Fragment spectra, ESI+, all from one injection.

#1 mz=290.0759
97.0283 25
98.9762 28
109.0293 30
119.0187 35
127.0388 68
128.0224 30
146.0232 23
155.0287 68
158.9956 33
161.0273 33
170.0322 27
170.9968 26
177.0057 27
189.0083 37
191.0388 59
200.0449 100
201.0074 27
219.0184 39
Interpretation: Likely calcium adduct ion: CaC6H20NO9+. Estimated probability 0.55. It comes off at 0.4 min.

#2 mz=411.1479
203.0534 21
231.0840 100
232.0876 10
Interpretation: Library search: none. Formula candidates: C21H23N4O3S+, score 0.14. Mass differences fit C6H12O6 to 231.0840. It comes off at 0.5 min.

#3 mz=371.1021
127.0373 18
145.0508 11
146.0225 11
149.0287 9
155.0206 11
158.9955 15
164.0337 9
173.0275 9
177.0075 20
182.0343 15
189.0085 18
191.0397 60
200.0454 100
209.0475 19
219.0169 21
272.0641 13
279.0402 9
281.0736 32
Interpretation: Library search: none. No formula scored well. Mass differences fit C6H10O5 to 209.0475, C6H12O6 to 191.0397. It comes off at 0.5 min.

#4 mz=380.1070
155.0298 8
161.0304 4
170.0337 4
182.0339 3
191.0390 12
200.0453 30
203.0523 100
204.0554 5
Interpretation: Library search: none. Formula candidates: C14H19N3NaO8+, score 0.16. Mass differences fit C6H12O6 to 200.0453. It comes off at 1.0 min.

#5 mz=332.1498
105.0341 19 C7H5O+
149.0601 100 C9H9O2+ loss of C9H13NO3
150.0630 11
Interpretation: Likely Diethylene glycol dibenzoate, O=C(OCCOCCOC(=O)c1ccccc1)c1ccccc1 or a close isomer (C18H18O5, [M+NH4]+). Likely class: Benzene and substituted derivatives. Estimated probability 0.89. It comes off at 1.3 min.
Structure candidates for C18H18O5 [M+NH4]+, most likely first: Diethylene glycol dibenzoate, O=C(OCCOCCOC(=O)c1ccccc1)c1ccccc1 0.49; other 0.51

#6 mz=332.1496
105.0347 20 C7H5O+
149.0592 100 C9H9O2+ loss of C9H13NO3
150.0632 12
Interpretation: Likely Diethylene glycol dibenzoate, O=C(OCCOCCOC(=O)c1ccccc1)c1ccccc1 or a close isomer (C18H18O5, [M+NH4]+). Likely class: Benzene and substituted derivatives. Estimated probability 0.89. It comes off at 1.8 min.
Structure candidates for C18H18O5 [M+NH4]+, most likely first: Diethylene glycol dibenzoate, O=C(OCCOCCOC(=O)c1ccccc1)c1ccccc1 0.49; other 0.51

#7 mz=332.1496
105.0343 21 C7H5O+
149.0608 100 C9H9O2+ loss of C9H13NO3
150.0624 10
Interpretation: Likely Diethylene glycol dibenzoate, O=C(OCCOCCOC(=O)c1ccccc1)c1ccccc1 or a close isomer (C18H18O5, [M+NH4]+). Likely class: Benzene and substituted derivatives. Estimated probability 0.89. It comes off at 2.9 min.
Structure candidates for C18H18O5 [M+NH4]+, most likely first: Diethylene glycol dibenzoate, O=C(OCCOCCOC(=O)c1ccccc1)c1ccccc1 0.49; other 0.51

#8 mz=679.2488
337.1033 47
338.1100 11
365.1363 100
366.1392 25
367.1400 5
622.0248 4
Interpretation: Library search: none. Formula candidates: C29H43O18+, score 0.09. It comes off at 3.1 min.

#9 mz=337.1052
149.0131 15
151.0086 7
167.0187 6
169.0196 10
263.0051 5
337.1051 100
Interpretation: Composition C18H18NaO5+; not identified further. This ion alone may not settle the call. It comes off at 3.7 min.

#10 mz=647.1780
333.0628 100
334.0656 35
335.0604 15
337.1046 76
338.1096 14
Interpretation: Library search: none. Formula candidates: C34H31O13+, score 0.17. It comes off at 4.4 min.

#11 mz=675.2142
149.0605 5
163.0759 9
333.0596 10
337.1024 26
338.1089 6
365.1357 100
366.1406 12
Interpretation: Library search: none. Formula candidates: C29H39O18+, score 0.51. The first would be C29H38O18 as [M+H]+. If C29H39O18+: main product ions: 333.0596 C16H13O8+, 163.0759 C10H11O2+, 149.0605 C9H9O2+. It comes off at 4.4 min.

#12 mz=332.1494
105.0339 22 C7H5O+
149.0601 100 C9H9O2+ loss of C9H13NO3
150.0629 10
Interpretation: Likely Diethylene glycol dibenzoate, O=C(OCCOCCOC(=O)c1ccccc1)c1ccccc1 or a close isomer (C18H18O5, [M+NH4]+). Estimated probability 0.89. It comes off at 4.5 min.
Structure candidates for C18H18O5 [M+NH4]+, most likely first: Diethylene glycol dibenzoate, O=C(OCCOCCOC(=O)c1ccccc1)c1ccccc1 0.49; other 0.51

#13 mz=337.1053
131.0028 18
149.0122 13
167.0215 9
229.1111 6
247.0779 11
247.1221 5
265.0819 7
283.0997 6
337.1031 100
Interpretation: Composition C18H18NaO5+; not identified further. This ion alone may not settle the call. It comes off at 4.8 min.

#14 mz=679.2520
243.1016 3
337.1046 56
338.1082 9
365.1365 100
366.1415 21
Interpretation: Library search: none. Formula candidates: C40H39O10+, score 0.12. It comes off at 5.2 min.

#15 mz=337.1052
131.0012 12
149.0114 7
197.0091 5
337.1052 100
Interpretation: Composition C18H18NaO5+; not identified further. This ion alone may not settle the call. It comes off at 5.3 min.

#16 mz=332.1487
105.0339 25 C7H5O+
149.0596 100 C9H9O2+ loss of C9H13NO3
150.0633 10
Interpretation: Likely Diethylene glycol dibenzoate, O=C(OCCOCCOC(=O)c1ccccc1)c1ccccc1 or a close isomer (C18H18O5, [M+NH4]+). Estimated probability 0.89. It comes off at 5.5 min.
Structure candidates for C18H18O5 [M+NH4]+, most likely first: Diethylene glycol dibenzoate, O=C(OCCOCCOC(=O)c1ccccc1)c1ccccc1 0.49; other 0.51

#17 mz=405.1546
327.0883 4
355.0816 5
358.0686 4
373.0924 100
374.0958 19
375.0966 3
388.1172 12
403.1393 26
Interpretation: Composition C21H25O8+; not identified further. A better scan would help confirm this. Much of the strong signal is not assigned to this ion. It comes off at 5.7 min.

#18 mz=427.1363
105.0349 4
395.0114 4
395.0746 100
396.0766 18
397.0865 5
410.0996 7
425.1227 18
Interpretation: Composition C21H24NaO8+; not identified further. This ion alone may not settle the call. Much of the strong signal is not assigned to this ion. It comes off at 5.7 min.

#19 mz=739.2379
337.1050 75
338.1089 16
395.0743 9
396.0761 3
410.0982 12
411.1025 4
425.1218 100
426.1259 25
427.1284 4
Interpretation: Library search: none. Formula candidates: C39H40NaO13+, score 0.10. It comes off at 5.8 min.

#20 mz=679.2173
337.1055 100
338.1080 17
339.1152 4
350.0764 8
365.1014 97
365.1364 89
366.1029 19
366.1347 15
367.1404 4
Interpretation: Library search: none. Formula candidates: C27H39N2O18+, score 0.13. It comes off at 5.8 min.

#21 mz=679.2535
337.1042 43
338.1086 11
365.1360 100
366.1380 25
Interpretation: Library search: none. Formula candidates: C33H44O13P+, score 0.14. It comes off at 6.0 min.

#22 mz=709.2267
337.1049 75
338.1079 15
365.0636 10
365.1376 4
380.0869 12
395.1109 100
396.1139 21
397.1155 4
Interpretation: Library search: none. Formula candidates: C40H37O12+, score 0.16. It comes off at 6.0 min.

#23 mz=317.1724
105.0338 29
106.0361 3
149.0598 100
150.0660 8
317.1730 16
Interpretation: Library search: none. No formula scored well. It comes off at 6.4 min.

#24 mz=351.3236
127.0725 100
128.0754 9
130.9922 4
149.0120 4
158.9966 4
167.0196 9
191.0176 5
239.1972 32 C11H23N6+ loss of C8H16
240.2015 5
351.3235 19 C19H39N6+ precursor
Interpretation: Ion C19H39N6+, likely [M+H]+ of C19H38N6; structure open. A better scan would help confirm this. Estimated probability 0.79. It comes off at 6.7 min.
Structure candidates for C19H38N6 [M+H]+, most likely first: CC(C)(C)CC(C)(C)Nc1nc(N)nc(NC(C)(C)CC(C)(C)C)n1 (in silico) 0.11; CCC(C)(C)C(C)(C)N(c1nc(N)nc(N)n1)C(C)(C)C(C)(C)CC 0.04; other 0.85

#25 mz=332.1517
105.0344 20 C7H5O+
149.0254 3
149.0594 100 C9H9O2+ loss of C9H13NO3
150.0633 10
Interpretation: Likely Diethylene glycol dibenzoate, O=C(OCCOCCOC(=O)c1ccccc1)c1ccccc1 or a close isomer (C18H18O5, [M+NH4]+). Estimated probability 0.89. It comes off at 6.9 min.
Structure candidates for C18H18O5 [M+NH4]+, most likely first: Diethylene glycol dibenzoate, O=C(OCCOCCOC(=O)c1ccccc1)c1ccccc1 0.49; other 0.51

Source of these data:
Source given for the study: food fermentation metagenome
Instrument: maXis
Preparation in this study: Ethanol extraction of fermented liquids; C18 reversed-phase UHPLC, Bruker maXis Impact, positive polarity LC-MS/MS.
Method: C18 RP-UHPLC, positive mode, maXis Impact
Extract: ethanol
Project: GFOP - Food - Plate3 fermentedLQ
